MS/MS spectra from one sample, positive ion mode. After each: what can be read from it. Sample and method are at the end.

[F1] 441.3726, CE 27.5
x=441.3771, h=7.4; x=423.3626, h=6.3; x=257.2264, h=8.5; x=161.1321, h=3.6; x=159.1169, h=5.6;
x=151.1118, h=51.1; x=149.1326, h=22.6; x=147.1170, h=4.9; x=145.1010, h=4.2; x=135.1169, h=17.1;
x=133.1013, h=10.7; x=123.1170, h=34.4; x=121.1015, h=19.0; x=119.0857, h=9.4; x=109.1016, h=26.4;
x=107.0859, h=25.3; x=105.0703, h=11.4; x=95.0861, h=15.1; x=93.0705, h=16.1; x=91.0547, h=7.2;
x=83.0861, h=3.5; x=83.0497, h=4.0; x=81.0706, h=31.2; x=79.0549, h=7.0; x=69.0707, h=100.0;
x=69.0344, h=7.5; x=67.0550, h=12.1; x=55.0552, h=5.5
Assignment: C30H49O2+; most likely C30H48O2 as [M+H]+. No structure assigned.
Assigned peaks: m/z 441.3771 precursor; m/z 423.3626 C30H47O+ (loss of H2O); m/z 257.2264 C19H29+; m/z 159.1169 C12H15+; m/z 151.1118 C10H15O+; m/z 149.1326 C11H17+; m/z 147.1170 C11H15+; m/z 145.1010 C11H13+; m/z 135.1169 C10H15+; m/z 133.1013 C10H13+; m/z 123.1170 C9H15+; m/z 121.1015 C9H13+; m/z 119.0857 C9H11+; m/z 109.1016 C8H13+; m/z 107.0859 C8H11+; m/z 105.0703 C8H9+; m/z 95.0861 C7H11+; m/z 93.0705 C7H9+; m/z 91.0547 C7H7+; m/z 83.0497 C5H7O+; m/z 81.0706 C6H9+; m/z 79.0549 C6H7+; m/z 69.0707 C5H9+; m/z 69.0344 C4H5O+; m/z 67.0550 C5H7+; m/z 55.0552 C4H7+
Chance of each structure for C30H48O2 [M+H]+: allobetulone, CC1(C)CCC23CCC4(C)C(CCC5C6(C)CCC(=O)C(C)(C)C6CCC54C)C2C1OC3: 8%; Canophyllal, CC1C(=O)CCC2C1(C)CCC1C2(C)CCC2(C)C3CC(C)(C)CCC3(C=O)CCC12C: 6%; none of these: 86%

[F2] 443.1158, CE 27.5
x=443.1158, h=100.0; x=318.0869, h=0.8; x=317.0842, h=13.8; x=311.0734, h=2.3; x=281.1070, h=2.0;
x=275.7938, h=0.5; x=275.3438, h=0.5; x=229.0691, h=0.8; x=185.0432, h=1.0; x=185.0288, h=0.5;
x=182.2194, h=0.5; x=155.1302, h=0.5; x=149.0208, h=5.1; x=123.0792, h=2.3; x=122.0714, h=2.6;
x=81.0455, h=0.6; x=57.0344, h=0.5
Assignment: [M+Na]+ of C17H24O12; probably Cc1occc(=O)c1OC1OC(COC2OCC(O)(CO)C2O)C(O)C(O)C1O or a near isomer.
Assigned peaks: m/z 443.1158 precursor; m/z 317.0842 C11H18NaO9+; m/z 311.0734 C12H16NaO8+; m/z 229.0691 C8H14NaO6+; m/z 185.0432 C6H10NaO5+; m/z 149.0208 C6H6NaO3+; m/z 123.0792 C6H12NaO+
Chance of each structure for C17H24O12 [M+Na]+: Cc1occc(=O)c1OC1OC(COC2OCC(O)(CO)C2O)C(O)C(O)C1O: 12%; Cc1occc(=O)c1OC1OC(COC2OCC(O)C(O)C2O)C(O)C(O)C1O: 12%; none of these: 76%

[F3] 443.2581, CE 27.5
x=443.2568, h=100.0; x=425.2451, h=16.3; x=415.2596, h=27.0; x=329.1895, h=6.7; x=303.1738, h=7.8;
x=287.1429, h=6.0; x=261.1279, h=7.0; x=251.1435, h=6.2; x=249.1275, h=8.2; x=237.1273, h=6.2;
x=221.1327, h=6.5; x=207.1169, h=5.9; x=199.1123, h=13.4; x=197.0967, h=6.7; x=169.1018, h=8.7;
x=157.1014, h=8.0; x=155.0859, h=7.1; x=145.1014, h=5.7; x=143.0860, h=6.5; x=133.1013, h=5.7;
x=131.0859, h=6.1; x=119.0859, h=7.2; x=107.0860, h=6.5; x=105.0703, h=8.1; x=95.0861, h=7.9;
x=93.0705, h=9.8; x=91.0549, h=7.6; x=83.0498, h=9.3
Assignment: The ion is C30H35O3+.
Assigned peaks: m/z 443.2568 precursor; m/z 287.1429 C21H19O+; m/z 261.1279 C19H17O+; m/z 251.1435 C18H19O+; m/z 249.1275 C18H17O+; m/z 237.1273 C17H17O+; m/z 221.1327 C17H17+; m/z 207.1169 C16H15+; m/z 199.1123 C14H15O+; m/z 197.0967 C14H13O+; m/z 169.1018 C13H13+; m/z 157.1014 C12H13+; m/z 155.0859 C12H11+; m/z 145.1014 C11H13+; m/z 143.0860 C11H11+; m/z 133.1013 C10H13+; m/z 131.0859 C10H11+; m/z 119.0859 C9H11+; m/z 107.0860 C8H11+; m/z 105.0703 C8H9+; m/z 95.0861 C7H11+; m/z 93.0705 C7H9+; m/z 91.0549 C7H7+; m/z 83.0498 C5H7O+

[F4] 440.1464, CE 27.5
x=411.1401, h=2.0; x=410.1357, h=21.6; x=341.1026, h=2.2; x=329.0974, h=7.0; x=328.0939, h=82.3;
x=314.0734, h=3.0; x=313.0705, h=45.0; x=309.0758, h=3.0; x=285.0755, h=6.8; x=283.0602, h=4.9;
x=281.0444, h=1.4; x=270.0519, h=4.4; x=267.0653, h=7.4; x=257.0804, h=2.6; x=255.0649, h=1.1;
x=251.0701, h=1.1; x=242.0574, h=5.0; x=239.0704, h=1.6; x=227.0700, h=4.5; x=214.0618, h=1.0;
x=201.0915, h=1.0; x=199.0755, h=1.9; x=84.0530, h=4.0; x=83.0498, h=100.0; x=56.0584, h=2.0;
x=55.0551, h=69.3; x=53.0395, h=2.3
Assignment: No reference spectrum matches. No formula scored well. Neutral losses: CH2O to 410.1357. Fragments with one fitting formula: 83.0498 C5H7O+.

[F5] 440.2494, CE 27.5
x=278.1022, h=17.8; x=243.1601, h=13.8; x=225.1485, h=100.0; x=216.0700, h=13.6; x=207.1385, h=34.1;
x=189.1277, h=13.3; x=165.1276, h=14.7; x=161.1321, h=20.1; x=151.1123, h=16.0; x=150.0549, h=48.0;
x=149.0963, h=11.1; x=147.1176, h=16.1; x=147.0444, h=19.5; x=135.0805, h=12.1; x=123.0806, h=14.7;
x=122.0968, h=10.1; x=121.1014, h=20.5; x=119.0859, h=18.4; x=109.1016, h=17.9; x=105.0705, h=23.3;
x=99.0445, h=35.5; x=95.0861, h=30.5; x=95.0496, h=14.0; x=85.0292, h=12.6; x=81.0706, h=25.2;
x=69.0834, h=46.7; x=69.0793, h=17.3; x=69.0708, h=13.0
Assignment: Best ion formula, uncertain: C19H38NO10+.
Assigned peaks: m/z 243.1601 C13H23O4+; m/z 225.1485 C13H21O3+; m/z 207.1385 C13H19O2+; m/z 189.1277 C13H17O+; m/z 165.1276 C11H17O+; m/z 161.1321 C12H17+; m/z 151.1123 C10H15O+; m/z 150.0549 C8H8NO2+; m/z 149.0963 C10H13O+; m/z 147.1176 C11H15+; m/z 147.0444 C9H7O2+; m/z 135.0805 C9H11O+; m/z 123.0806 C8H11O+; m/z 121.1014 C9H13+; m/z 119.0859 C9H11+; m/z 109.1016 C8H13+; m/z 105.0705 C8H9+; m/z 99.0445 C5H7O2+; m/z 95.0861 C7H11+; m/z 95.0496 C6H7O+; m/z 85.0292 C4H5O2+; m/z 81.0706 C6H9+; m/z 69.0708 C5H9+

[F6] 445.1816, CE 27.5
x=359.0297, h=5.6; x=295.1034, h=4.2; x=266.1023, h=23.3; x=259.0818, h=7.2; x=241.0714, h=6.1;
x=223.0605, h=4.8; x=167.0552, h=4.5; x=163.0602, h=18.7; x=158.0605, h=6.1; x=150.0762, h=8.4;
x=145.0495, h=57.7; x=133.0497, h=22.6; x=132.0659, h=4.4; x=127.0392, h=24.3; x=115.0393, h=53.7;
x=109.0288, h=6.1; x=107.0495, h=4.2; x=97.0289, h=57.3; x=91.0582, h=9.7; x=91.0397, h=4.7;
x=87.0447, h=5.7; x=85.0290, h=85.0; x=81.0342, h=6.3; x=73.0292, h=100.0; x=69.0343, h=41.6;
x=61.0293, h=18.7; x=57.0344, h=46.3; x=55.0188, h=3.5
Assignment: [M+NH4]+ of C19H25NO10; a weak lead is Vicianin, N#CC(OC1OC(COC2OCC(O)C(O)C2O)C(O)C(O)C1O)c1ccccc1 or something close to it.
Assigned peaks: m/z 295.1034 C11H19O9+; m/z 266.1023 C13H16NO5+; m/z 259.0818 C11H15O7+; m/z 241.0714 C11H13O6+; m/z 223.0605 C11H11O5+; m/z 167.0552 C5H11O6+; m/z 163.0602 C6H11O5+; m/z 158.0605 C10H8NO+; m/z 150.0762 C5H12NO4+; m/z 145.0495 C6H9O4+; m/z 133.0497 C5H9O4+; m/z 132.0659 C5H10NO3+; m/z 127.0392 C6H7O3+; m/z 115.0393 C5H7O3+; m/z 109.0288 C6H5O2+; m/z 107.0495 C7H7O+; m/z 97.0289 C5H5O2+; m/z 91.0397 C3H7O3+; m/z 87.0447 C4H7O2+; m/z 85.0290 C4H5O2+; m/z 81.0342 C5H5O+; m/z 73.0292 C3H5O2+; m/z 69.0343 C4H5O+; m/z 61.0293 C2H5O2+; m/z 57.0344 C3H5O+
Chance of each structure for C19H25NO10 [M+NH4]+: Vicianin, N#CC(OC1OC(COC2OCC(O)C(O)C2O)C(O)C(O)C1O)c1ccccc1: 38%; N#CCc1ccc(OC2OC(COC3OCC(O)C(O)C3O)C(O)C(O)C2O)cc1 (in silico): 4%; none of these: 58%

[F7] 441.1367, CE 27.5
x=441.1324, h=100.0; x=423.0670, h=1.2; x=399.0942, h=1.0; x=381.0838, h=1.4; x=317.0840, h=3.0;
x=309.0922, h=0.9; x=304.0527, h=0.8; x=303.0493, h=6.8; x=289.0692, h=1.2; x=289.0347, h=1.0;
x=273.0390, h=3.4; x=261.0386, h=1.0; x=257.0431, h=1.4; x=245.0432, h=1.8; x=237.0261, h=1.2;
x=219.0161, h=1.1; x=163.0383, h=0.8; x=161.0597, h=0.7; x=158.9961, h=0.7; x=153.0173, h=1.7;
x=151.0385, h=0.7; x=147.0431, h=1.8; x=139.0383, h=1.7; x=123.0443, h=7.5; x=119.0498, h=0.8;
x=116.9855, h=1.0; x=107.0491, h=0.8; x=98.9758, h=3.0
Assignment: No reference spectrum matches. No formula scored well. Fragments with one fitting formula: 123.0443 C7H7O2+, 107.0491 C7H7O+.

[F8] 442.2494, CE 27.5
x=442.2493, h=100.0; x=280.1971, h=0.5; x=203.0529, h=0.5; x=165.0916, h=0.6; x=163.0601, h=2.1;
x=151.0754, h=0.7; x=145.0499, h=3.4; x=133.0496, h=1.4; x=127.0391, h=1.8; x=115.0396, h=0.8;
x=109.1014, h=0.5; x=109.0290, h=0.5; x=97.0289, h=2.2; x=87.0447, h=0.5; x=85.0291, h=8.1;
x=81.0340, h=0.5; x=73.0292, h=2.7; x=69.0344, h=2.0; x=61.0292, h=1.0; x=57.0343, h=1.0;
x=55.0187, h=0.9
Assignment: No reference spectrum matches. No formula scored well. Fragments with one fitting formula: 165.0916 C10H13O2+, 145.0499 C6H9O4+, 133.0496 C5H9O4+, 127.0391 C6H7O3+, 115.0396 C5H7O3+, 109.1014 C8H13+, 109.0290 C6H5O2+, 97.0289 C5H5O2+, 87.0447 C4H7O2+, 85.0291 C4H5O2+, 81.0340 C5H5O+.

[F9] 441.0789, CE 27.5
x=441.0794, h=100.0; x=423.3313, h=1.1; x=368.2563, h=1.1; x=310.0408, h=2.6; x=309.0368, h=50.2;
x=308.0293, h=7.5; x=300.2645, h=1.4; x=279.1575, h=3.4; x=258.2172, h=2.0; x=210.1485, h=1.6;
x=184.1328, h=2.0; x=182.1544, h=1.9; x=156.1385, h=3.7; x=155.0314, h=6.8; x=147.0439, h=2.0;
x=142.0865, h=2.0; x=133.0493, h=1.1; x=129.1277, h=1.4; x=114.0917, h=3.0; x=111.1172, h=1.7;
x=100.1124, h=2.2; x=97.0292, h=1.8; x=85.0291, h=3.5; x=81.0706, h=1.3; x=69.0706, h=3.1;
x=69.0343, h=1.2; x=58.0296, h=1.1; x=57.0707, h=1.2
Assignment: C20H18NaO10+; most likely C20H18O10 as [M+Na]+. No structure assigned.
Assigned peaks: m/z 441.0794 precursor; m/z 309.0368 C15H10NaO6+; m/z 308.0293 C15H9NaO6+•; m/z 155.0314 C5H8NaO4+; m/z 85.0291 C4H5O2+; m/z 69.0706 C5H9+

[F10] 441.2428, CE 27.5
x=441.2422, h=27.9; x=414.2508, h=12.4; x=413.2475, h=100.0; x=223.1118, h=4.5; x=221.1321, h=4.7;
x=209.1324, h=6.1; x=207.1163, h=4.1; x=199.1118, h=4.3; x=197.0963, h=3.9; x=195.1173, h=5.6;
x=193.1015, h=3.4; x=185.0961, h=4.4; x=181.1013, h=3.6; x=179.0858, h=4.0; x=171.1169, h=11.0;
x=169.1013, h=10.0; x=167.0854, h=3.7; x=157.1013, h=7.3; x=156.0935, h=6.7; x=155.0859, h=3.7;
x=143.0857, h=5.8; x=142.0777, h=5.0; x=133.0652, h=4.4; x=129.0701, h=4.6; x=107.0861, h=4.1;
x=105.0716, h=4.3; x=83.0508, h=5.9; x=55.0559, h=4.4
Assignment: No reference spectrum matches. Formula candidates: C30H33O3+, score 0.80. Assuming C30H33O3+: fragments: 413.2475 C29H33O2+, 223.1118 C16H15O+, 221.1321 C17H17+, 209.1324 C16H17+, 207.1163 C16H15+, 199.1118 C14H15O+, 195.1173 C15H15+, 185.0961 C13H13O+, 179.0858 C14H11+, 171.1169 C13H15+, 169.1013 C13H13+, 157.1013 C12H13+, 143.0857 C11H11+, 133.0652 C9H9O+, 129.0701 C10H9+, 107.0861 C8H11+. Neutral losses: CO to 413.2475.

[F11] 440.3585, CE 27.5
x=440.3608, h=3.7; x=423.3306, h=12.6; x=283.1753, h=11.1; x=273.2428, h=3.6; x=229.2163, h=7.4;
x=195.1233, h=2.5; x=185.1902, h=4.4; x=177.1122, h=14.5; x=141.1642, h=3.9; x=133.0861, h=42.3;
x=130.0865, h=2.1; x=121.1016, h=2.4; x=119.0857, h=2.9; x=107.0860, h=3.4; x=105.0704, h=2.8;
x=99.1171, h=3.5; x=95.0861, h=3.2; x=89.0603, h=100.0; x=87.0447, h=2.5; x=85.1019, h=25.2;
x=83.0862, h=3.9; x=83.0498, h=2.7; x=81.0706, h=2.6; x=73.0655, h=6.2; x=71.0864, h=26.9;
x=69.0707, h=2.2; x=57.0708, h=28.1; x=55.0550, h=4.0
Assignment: [M+NH4]+ of C22H46O7; a weak lead is CCCCCCCCCCOCCOCCOCCOCCOCCOCCO or something close to it.
Assigned peaks: m/z 440.3608 precursor; m/z 283.1753 C12H27O7+; m/z 229.2163 C14H29O2+; m/z 185.1902 C12H25O+; m/z 177.1122 C8H17O4+; m/z 133.0861 C6H13O3+; m/z 89.0603 C4H9O2+; m/z 85.1019 C6H13+; m/z 73.0655 C4H9O+; m/z 71.0864 C5H11+; m/z 57.0708 C4H9+; m/z 55.0550 C4H7+
Chance of each structure for C22H46O7 [M+NH4]+: CCCCCCCCCCOCCOCCOCCOCCOCCOCCO: 63%; CC(C)CCCCCCCOCCOCCOCCOCCOCCOCCO: 6%; none of these: 31%

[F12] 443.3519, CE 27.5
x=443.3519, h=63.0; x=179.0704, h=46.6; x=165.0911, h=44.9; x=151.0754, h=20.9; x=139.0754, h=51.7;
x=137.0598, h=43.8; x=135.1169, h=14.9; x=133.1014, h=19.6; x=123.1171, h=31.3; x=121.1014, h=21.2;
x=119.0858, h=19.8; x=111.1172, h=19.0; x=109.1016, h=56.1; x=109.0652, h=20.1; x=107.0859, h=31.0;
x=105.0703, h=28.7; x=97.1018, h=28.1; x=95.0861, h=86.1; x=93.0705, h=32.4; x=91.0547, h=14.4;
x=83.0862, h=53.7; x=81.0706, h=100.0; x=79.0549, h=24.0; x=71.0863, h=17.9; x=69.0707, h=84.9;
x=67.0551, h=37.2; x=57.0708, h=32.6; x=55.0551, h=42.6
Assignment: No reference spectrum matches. No formula scored well. Fragments with one fitting formula: 135.1169 C10H15+, 133.1014 C10H13+, 123.1171 C9H15+, 121.1014 C9H13+, 119.0858 C9H11+, 111.1172 C8H15+, 109.1016 C8H13+, 109.0652 C7H9O+, 107.0859 C8H11+, 105.0703 C8H9+, 97.1018 C7H13+, 95.0861 C7H11+, 93.0705 C7H9+, 91.0547 C7H7+, 83.0862 C6H11+.

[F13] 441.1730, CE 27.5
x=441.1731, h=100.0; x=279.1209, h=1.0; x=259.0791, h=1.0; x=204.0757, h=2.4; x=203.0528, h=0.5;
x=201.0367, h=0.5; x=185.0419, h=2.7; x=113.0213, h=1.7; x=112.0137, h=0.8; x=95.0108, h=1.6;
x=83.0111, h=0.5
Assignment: [M+Na]+ of C19H30O10; a weak lead is COc1cc(CCCO)ccc1OC(CO)COC1OC(CO)C(O)C(O)C1O or something close to it.
Assigned peaks: m/z 441.1731 precursor; m/z 279.1209 C13H20NaO5+; m/z 259.0791 C9H16NaO7+; m/z 204.0757 C10H13NaO3+•; m/z 203.0528 C6H12NaO6+; m/z 201.0367 C6H10NaO6+; m/z 185.0419 C6H10NaO5+; m/z 113.0213 C3H6NaO3+; m/z 95.0108 C3H4NaO2+; m/z 83.0111 C2H4NaO2+
Chance of each structure for C19H30O10 [M+Na]+: COc1cc(CCCO)ccc1OC(CO)COC1OC(CO)C(O)C(O)C1O: 18%; CCC(O)c1ccc(OC(CO)COC2OC(CO)C(O)C(O)C2O)c(OC)c1: 4%; none of these: 78%

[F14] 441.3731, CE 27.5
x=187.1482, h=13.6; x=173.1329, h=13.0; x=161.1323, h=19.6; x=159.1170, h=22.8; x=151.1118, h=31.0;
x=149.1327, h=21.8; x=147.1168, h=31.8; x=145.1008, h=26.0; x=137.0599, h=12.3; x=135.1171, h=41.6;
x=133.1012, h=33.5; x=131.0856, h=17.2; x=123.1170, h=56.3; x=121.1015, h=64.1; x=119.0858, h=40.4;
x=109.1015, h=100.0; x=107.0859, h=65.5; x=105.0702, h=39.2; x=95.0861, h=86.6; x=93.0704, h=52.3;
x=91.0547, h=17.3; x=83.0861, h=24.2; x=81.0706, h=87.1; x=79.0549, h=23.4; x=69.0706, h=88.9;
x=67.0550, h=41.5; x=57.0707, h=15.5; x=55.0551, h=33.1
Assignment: C30H49O2+; most likely C30H48O2 as [M+H]+. No structure assigned.
Assigned peaks: m/z 187.1482 C14H19+; m/z 173.1329 C13H17+; m/z 161.1323 C12H17+; m/z 159.1170 C12H15+; m/z 151.1118 C10H15O+; m/z 149.1327 C11H17+; m/z 147.1168 C11H15+; m/z 145.1008 C11H13+; m/z 137.0599 C8H9O2+; m/z 135.1171 C10H15+; m/z 133.1012 C10H13+; m/z 131.0856 C10H11+; m/z 123.1170 C9H15+; m/z 121.1015 C9H13+; m/z 119.0858 C9H11+; m/z 109.1015 C8H13+; m/z 107.0859 C8H11+; m/z 105.0702 C8H9+; m/z 95.0861 C7H11+; m/z 93.0704 C7H9+; m/z 91.0547 C7H7+; m/z 83.0861 C6H11+; m/z 81.0706 C6H9+; m/z 79.0549 C6H7+; m/z 69.0706 C5H9+; m/z 67.0550 C5H7+; m/z 57.0707 C4H9+; m/z 55.0551 C4H7+
Chance of each structure for C30H48O2 [M+H]+: allobetulone, CC1(C)CCC23CCC4(C)C(CCC5C6(C)CCC(=O)C(C)(C)C6CCC54C)C2C1OC3: 8%; Canophyllal, CC1C(=O)CCC2C1(C)CCC1C2(C)CCC2(C)C3CC(C)(C)CCC3(C=O)CCC12C: 6%; none of these: 86%

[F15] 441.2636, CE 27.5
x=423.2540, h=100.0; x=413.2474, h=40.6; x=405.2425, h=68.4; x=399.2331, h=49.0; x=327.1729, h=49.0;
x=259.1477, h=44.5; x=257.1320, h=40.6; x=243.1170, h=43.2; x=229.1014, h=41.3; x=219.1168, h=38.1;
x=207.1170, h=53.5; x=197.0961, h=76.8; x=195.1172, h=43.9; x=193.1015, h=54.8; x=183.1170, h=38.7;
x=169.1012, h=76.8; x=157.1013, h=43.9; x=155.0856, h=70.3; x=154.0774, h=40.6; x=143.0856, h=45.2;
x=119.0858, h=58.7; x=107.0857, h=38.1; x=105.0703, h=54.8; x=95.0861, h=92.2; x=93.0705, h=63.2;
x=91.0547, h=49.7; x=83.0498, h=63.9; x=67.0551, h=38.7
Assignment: Best ion formula, uncertain: C27H37O5+.
Assigned peaks: m/z 423.2540 C27H35O4+ (loss of H2O); m/z 405.2425 C27H33O3+ (loss of 2 H2O); m/z 229.1014 C18H13+; m/z 219.1168 C17H15+; m/z 207.1170 C16H15+; m/z 197.0961 C14H13O+; m/z 195.1172 C15H15+; m/z 193.1015 C15H13+; m/z 183.1170 C14H15+; m/z 169.1012 C13H13+; m/z 157.1013 C12H13+; m/z 155.0856 C12H11+; m/z 154.0774 C12H10+•; m/z 143.0856 C11H11+; m/z 119.0858 C9H11+; m/z 107.0857 C8H11+; m/z 105.0703 C8H9+; m/z 95.0861 C7H11+; m/z 93.0705 C7H9+; m/z 91.0547 C7H7+; m/z 83.0498 C5H7O+; m/z 67.0551 C5H7+

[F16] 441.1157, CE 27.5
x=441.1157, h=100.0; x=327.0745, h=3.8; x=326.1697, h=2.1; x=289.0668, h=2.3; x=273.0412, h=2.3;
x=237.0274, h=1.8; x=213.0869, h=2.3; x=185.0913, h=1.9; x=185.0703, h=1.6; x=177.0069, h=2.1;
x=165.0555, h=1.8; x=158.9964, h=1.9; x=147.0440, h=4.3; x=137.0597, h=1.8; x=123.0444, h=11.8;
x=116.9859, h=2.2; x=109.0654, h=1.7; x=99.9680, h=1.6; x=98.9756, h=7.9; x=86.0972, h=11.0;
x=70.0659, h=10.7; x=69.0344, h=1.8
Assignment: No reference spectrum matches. No formula scored well. Fragments with one fitting formula: 123.0444 C7H7O2+, 109.0654 C7H9O+.

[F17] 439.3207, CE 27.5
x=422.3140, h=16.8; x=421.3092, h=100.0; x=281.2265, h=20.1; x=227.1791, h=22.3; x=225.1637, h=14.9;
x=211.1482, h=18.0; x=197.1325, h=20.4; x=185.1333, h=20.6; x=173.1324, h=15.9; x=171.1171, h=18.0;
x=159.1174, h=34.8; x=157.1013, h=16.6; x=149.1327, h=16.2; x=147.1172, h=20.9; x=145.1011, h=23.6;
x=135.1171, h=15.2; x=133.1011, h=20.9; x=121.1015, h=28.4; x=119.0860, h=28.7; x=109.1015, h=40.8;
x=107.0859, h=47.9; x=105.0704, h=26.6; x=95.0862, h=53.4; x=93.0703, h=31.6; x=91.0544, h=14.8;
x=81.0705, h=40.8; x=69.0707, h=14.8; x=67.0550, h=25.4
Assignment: The ion is C29H43O3+.
Assigned peaks: m/z 281.2265 C21H29+; m/z 227.1791 C17H23+; m/z 225.1637 C17H21+; m/z 211.1482 C16H19+; m/z 197.1325 C15H17+; m/z 185.1333 C14H17+; m/z 173.1324 C13H17+; m/z 171.1171 C13H15+; m/z 159.1174 C12H15+; m/z 157.1013 C12H13+; m/z 149.1327 C11H17+; m/z 147.1172 C11H15+; m/z 145.1011 C11H13+; m/z 135.1171 C10H15+; m/z 133.1011 C10H13+; m/z 121.1015 C9H13+; m/z 119.0860 C9H11+; m/z 109.1015 C8H13+; m/z 107.0859 C8H11+; m/z 105.0704 C8H9+; m/z 95.0862 C7H11+; m/z 93.0703 C7H9+; m/z 91.0544 C7H7+; m/z 81.0705 C6H9+; m/z 69.0707 C5H9+; m/z 67.0550 C5H7+

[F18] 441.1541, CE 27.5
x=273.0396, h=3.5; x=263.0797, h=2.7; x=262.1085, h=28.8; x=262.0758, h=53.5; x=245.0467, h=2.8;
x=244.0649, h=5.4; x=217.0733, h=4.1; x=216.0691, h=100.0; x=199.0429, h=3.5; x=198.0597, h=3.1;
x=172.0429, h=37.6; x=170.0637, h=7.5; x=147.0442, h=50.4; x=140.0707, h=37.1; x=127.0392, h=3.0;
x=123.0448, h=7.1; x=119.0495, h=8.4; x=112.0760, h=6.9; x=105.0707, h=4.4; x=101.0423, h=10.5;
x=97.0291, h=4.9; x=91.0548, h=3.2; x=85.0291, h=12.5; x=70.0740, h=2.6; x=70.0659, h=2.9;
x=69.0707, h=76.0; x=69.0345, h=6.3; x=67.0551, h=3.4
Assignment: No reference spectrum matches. No formula scored well. Fragments with one fitting formula: 140.0707 C7H10NO2+, 112.0760 C6H10NO+.

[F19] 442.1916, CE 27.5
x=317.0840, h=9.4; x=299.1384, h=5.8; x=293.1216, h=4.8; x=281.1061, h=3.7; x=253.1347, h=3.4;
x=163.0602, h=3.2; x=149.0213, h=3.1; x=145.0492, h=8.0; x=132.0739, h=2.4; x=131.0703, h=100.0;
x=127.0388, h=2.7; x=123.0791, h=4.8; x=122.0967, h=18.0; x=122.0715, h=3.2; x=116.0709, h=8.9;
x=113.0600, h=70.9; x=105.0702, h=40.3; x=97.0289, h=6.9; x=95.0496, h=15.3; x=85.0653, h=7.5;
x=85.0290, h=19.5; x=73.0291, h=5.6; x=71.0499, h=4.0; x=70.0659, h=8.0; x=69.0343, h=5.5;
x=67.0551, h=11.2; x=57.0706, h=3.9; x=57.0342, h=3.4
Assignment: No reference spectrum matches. No formula scored well. Fragments with one fitting formula: 131.0703 C6H11O3+, 122.0967 C8H12N+, 116.0709 C5H10NO2+, 113.0600 C6H9O2+, 105.0702 C8H9+, 97.0289 C5H5O2+, 95.0496 C6H7O+, 85.0653 C5H9O+, 85.0290 C4H5O2+.

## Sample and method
Study organism: Schisandra chinensis
Acquired on: Q Exactive
Dataset: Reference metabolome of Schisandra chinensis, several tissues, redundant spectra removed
